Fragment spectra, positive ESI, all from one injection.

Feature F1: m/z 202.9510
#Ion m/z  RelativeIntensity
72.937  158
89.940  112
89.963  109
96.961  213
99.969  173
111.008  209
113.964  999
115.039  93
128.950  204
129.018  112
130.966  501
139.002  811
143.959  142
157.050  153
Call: Reads as inorganic or metal-containing ion. Observed at 3.4 min.

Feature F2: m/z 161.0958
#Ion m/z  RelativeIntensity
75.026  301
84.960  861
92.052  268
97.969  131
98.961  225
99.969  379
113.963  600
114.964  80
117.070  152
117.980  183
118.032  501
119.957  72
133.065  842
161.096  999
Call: Ion formula probably C11H13O+. The call may need more than this one scan. Some main peaks are unassigned, so the spectrum may be mixed. Observed at 3.2 min.

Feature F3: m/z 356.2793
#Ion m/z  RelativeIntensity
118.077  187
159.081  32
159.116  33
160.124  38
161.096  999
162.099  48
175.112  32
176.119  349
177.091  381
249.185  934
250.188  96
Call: Tentatively 1,4-bis(2-tert-butylperoxypropan-2-yl)benzene, CC(C)(C)OOC(C)(C)c1ccc(C(C)(C)OOC(C)(C)C)cc1 (C20H34O4, [M+NH4]+). Observed at 3.3 min.
Structure candidates for C20H34O4 [M+NH4]+, most likely first: 57% 1,4-bis(2-tert-butylperoxypropan-2-yl)benzene, CC(C)(C)OOC(C)(C)c1ccc(C(C)(C)OOC(C)(C)C)cc1; 43% not listed
Peak formulas, by exact mass: m/z 118.077 C9H10+•; m/z 161.096 C11H13O+; m/z 176.119 C12H16O+•; m/z 177.091 C11H13O2+

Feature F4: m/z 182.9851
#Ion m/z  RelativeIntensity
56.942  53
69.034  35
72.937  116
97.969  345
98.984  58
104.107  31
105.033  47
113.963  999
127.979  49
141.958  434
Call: Reads as inorganic or metal-containing ion. Observed at 3.2 min.

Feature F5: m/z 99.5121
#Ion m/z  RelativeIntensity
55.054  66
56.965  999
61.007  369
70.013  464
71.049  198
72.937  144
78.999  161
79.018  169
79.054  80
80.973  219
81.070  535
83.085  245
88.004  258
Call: Not annotated. Observed at 3.1 min.

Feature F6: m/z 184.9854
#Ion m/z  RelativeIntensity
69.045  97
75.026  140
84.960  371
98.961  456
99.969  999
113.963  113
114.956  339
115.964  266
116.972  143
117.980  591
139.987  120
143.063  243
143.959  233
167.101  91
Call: Reads as inorganic or metal-containing ion. Observed at 3.1 min.

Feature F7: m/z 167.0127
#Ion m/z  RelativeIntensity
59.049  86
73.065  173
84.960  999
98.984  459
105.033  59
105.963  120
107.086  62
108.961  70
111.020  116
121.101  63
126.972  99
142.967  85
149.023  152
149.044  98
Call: No confident match or formula. Observed at 3.1 min.

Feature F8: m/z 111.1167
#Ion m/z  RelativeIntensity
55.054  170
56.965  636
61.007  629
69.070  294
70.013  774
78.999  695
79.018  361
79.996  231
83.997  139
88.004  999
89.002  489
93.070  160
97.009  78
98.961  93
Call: Ion formula probably C8H15+. Possibly formed in the source. Some main peaks are unassigned, so the spectrum may be mixed. Observed at 3.2 min.

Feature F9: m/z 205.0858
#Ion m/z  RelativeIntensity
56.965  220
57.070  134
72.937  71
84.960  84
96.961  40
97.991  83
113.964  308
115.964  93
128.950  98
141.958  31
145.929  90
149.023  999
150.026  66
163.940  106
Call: [M+H-H2O]+ of C12H14O4; a weak lead is Monobutyl phthalate, CCCCOC(=O)c1ccccc1C(=O)O or something close to it. Observed at 3.4 min.
Structure candidates for C12H14O4 [M+H-H2O]+, most likely first: 26% Monobutyl phthalate, CCCCOC(=O)c1ccccc1C(=O)O; 74% not listed
Peak formulas, by exact mass: m/z 57.070 C4H9+; m/z 149.023 C8H5O3+

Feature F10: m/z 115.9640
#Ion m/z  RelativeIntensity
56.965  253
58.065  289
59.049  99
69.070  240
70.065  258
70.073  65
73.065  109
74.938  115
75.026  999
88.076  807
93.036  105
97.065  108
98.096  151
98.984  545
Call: No annotation. Observed at 3.2 min.

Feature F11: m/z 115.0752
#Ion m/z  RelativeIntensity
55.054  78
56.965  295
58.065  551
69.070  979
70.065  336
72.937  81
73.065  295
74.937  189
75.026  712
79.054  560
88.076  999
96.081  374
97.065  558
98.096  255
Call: Mass differences fit H2O to 97.065, 2 H2O to 79.054, C2H2O to 73.065, CH2O2 to 69.070. Low-mass fragments fit 97.065 C6H9O+, 73.065 C4H9O+, 70.065 C4H8N+, 69.070 C5H9+, 58.065 C3H8N+, 55.054 C4H7+. Often a marker: 70.065 (proline immonium); isomers are possible. Observed at 3.2 min.

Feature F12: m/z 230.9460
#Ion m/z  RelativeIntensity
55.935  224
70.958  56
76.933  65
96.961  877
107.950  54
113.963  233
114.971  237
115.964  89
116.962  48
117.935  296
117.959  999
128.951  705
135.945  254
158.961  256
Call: Reads as inorganic or metal-containing ion. Observed at 3.4 min.

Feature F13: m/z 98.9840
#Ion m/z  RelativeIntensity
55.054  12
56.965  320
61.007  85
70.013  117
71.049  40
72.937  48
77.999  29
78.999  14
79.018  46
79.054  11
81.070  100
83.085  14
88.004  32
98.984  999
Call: Unassigned. Observed at 3.3 min.

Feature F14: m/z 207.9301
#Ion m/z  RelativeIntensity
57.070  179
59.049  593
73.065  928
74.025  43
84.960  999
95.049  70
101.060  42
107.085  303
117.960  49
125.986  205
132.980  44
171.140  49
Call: Unassigned. Observed at 3.2 min.

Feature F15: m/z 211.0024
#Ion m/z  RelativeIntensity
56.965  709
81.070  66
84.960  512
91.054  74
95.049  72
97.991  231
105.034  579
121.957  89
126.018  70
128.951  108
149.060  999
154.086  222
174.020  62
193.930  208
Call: Not annotated. Observed at 3.1 min.

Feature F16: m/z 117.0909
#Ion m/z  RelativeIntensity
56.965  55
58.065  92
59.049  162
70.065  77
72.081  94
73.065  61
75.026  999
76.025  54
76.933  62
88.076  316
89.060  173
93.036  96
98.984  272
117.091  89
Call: Ion formula probably C6H13O2+. Some main peaks are unassigned, so the spectrum may be mixed. Observed at 3.4 min.

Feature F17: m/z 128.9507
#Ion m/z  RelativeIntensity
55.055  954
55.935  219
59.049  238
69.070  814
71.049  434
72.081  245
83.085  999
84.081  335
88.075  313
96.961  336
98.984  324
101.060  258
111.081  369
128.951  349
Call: No annotation. Observed at 3.3 min.

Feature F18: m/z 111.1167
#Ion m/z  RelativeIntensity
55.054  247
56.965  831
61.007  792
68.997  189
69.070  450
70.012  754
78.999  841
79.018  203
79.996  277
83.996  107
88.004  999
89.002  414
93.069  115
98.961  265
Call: Ion formula probably C8H15+. Possibly formed in the source. Some main peaks are unassigned, so the spectrum may be mixed. Observed at 3.3 min.

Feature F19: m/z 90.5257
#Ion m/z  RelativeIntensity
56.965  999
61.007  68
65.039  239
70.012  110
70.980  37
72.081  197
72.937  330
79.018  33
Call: Unknown. Observed at 3.3 min.

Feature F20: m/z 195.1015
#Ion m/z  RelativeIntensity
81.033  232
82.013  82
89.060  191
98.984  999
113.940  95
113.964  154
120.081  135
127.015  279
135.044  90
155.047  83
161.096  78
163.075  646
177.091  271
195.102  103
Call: Mass differences fit H2O to 177.091, CH4O to 163.075. Low-mass fragments fit 120.081 C8H10N+, 89.060 C4H9O2+, 81.033 C5H5O+. Often a marker: 89.060 (polyethylene glycol unit); isomers are possible. Observed at 3.1 min.

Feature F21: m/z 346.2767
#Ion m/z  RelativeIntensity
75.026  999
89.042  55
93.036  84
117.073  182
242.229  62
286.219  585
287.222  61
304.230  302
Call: Mass differences fit C3H6 to 304.230. Candidate ion formulas, none certain: C19H40NO2S+ (score 0.75, explains 75%). The first would be C19H39NO2S as [M+H]+. Assuming C19H40NO2S+: main product ions: 304.230 C16H34NO2S+, 286.219 C16H32NOS+, 117.073 C6H13S+, 93.036 C3H9OS+, 89.042 C4H9S+, 75.026 C3H7S+. Observed at 3.1 min.

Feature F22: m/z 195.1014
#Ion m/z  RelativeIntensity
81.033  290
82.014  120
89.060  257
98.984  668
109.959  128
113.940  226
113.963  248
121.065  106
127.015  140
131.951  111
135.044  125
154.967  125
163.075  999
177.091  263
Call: Likely formula C11H14O3 ([M+H]+, ion C11H15O3+). Observed at 3.3 min.
Peak formulas, by exact mass: m/z 81.033 C5H5O+; m/z 121.065 C8H9O+; m/z 135.044 C8H7O2+; m/z 163.075 C10H11O2+; m/z 177.091 C11H13O2+

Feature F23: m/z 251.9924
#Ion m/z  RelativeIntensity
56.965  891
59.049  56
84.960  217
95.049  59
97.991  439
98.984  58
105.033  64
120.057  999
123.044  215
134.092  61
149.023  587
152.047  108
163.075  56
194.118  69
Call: No annotation. Observed at 3.3 min.

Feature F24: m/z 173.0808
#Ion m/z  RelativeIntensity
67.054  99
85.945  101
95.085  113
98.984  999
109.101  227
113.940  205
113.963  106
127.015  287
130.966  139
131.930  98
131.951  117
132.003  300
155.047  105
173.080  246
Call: Ion formula probably C8H13O4+. Possibly formed in the source. Some main peaks are unassigned, so the spectrum may be mixed. Observed at 3.2 min.

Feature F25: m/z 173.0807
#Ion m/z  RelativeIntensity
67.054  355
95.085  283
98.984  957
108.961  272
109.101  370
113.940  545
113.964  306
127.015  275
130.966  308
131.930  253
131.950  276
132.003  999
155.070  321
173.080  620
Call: Ion formula probably C8H13O4+. The call may need more than this one scan. Some main peaks are unassigned, so the spectrum may be mixed. Observed at 3.3 min.

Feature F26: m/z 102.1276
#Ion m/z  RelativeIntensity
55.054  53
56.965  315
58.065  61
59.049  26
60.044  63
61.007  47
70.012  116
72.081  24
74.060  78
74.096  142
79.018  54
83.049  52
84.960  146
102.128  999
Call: Composition C6H16N+; not identified further. Observed at 3.2 min.

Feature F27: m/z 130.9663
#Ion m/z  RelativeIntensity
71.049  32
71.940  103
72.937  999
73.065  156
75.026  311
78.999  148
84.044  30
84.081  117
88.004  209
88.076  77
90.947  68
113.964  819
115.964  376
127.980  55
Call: Probably not a sample metabolite as such: iron adduct ion, FeC2H5NO2+. Observed at 3.2 min.

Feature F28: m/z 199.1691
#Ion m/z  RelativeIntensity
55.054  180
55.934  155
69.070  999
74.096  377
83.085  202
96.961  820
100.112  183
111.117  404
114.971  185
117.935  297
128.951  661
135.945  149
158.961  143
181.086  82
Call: Likely formula C12H22O2 ([M+H]+, ion C12H23O2+). Observed at 3.2 min.

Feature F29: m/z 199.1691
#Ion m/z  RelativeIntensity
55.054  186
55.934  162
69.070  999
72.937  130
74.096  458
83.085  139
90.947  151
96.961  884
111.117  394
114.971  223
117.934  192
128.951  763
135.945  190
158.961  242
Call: Likely formula C12H22O2 ([M+H]+, ion C12H23O2+). Observed at 3.4 min.

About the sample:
The study covers: Aspergillaceae sp., Meruliaceae sp.
MS platform: Q Exactive Plus
Preparation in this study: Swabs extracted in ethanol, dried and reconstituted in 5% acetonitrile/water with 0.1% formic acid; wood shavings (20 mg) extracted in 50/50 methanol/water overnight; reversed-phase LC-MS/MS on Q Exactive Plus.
Sample metadata: method: reverse phase LC-MS/MS, Q Exactive Plus; material: surface swab of wetted wood coupon (microbial growth); extract: ethanol swab extract
Study: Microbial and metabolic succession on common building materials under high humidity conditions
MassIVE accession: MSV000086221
